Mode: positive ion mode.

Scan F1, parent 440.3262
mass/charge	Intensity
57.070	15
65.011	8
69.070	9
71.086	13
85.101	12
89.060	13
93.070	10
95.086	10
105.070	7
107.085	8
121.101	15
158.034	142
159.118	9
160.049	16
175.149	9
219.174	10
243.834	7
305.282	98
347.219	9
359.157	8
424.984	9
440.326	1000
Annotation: Low-mass fragments fit 159.118 C12H15+, 121.101 C9H13+, 95.086 C7H11+, 93.070 C7H9+, 89.060 C4H9O2+, 85.101 C6H13+, 71.086 C5H11+, 57.070 C4H9+. No formula scored well. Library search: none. It comes off at 8.2 min.

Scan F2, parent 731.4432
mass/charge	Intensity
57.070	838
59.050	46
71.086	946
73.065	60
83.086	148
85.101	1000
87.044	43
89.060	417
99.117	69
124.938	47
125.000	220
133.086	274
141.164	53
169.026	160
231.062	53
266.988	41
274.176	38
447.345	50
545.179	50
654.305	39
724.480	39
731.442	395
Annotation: Low-mass fragments fit 133.086 C6H13O3+, 99.117 C7H15+, 89.060 C4H9O2+, 85.101 C6H13+, 83.086 C6H11+, 73.065 C4H9O+, 71.086 C5H11+, 57.070 C4H9+. Often a marker: 133.086 (polyethylene glycol unit), 89.060 (polyethylene glycol unit); isomers are possible. No formula scored well. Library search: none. It comes off at 8.2 min.

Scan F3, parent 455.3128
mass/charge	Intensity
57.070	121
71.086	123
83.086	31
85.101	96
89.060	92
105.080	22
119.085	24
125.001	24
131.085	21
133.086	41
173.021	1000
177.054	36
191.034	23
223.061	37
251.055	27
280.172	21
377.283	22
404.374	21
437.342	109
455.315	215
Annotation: Best ion formula, uncertain: C27H44NaO4+. This ion alone may not settle the call. It comes off at 8.2 min.

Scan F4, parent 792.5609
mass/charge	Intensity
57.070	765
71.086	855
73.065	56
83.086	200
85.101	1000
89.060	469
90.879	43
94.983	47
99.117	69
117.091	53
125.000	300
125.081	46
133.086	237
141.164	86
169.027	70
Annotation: Low-mass fragments fit 141.164 C10H21+, 99.117 C7H15+, 89.060 C4H9O2+, 85.101 C6H13+, 83.086 C6H11+, 73.065 C4H9O+, 71.086 C5H11+, 57.070 C4H9+. Often a marker: 89.060 (polyethylene glycol unit); isomers are possible. No formula scored well. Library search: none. It comes off at 8.3 min.

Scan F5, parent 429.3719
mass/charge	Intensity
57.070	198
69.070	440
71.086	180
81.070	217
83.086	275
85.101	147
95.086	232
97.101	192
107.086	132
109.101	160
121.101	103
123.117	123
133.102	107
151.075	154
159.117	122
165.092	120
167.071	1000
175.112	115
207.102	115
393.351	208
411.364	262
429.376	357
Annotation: Neutral losses: 2 H2O to 393.351. Fragment formulas: 411.364 C29H47O+, 83.086 C6H11+, 69.070 C5H9+. Best ion formula, uncertain: C29H49O2+. It comes off at 8.2 min.

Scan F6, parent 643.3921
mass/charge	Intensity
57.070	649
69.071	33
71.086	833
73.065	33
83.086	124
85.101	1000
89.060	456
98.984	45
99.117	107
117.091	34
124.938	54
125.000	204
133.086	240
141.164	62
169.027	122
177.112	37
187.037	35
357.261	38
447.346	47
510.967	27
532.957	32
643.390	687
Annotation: Low-mass fragments fit 141.164 C10H21+, 99.117 C7H15+, 89.060 C4H9O2+, 85.101 C6H13+, 83.086 C6H11+, 71.086 C5H11+, 57.070 C4H9+. Often a marker: 89.060 (polyethylene glycol unit); isomers are possible. No formula scored well. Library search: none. It comes off at 8.3 min.

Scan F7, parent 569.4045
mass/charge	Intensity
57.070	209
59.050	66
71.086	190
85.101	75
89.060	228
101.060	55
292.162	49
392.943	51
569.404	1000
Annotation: Tentative formulas, best first: C32H57O8+ (83% of fragment height). The first would be C32H56O8 as [M+H]+. Under C32H57O8+: fragments: 101.060 C5H9O2+, 85.101 C6H13+, 71.086 C5H11+, 59.050 C3H7O+, 57.070 C4H9+. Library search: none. It comes off at 8.2 min.

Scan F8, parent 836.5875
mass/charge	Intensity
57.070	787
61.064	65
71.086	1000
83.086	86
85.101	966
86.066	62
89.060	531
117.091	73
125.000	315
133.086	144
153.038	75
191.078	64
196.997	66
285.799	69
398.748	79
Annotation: Low-mass fragments fit 117.091 C6H13O2+, 89.060 C4H9O2+, 85.101 C6H13+, 83.086 C6H11+, 71.086 C5H11+, 57.070 C4H9+. Often a marker: 89.060 (polyethylene glycol unit); isomers are possible. No formula scored well. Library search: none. It comes off at 8.2 min.

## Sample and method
Sample origin: Homo sapiens
Mass spectrometer: Q Exactive
Study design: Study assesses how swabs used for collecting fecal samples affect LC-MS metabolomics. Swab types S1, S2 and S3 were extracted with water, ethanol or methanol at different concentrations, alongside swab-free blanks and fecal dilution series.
Swab type: S2
Extract: 50% methanol
Material: feces
Method: C18 RP-UHPLC Q Exactive positive
Title: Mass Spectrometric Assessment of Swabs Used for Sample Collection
Tags: Swab, metabolomics, GNPS, feces
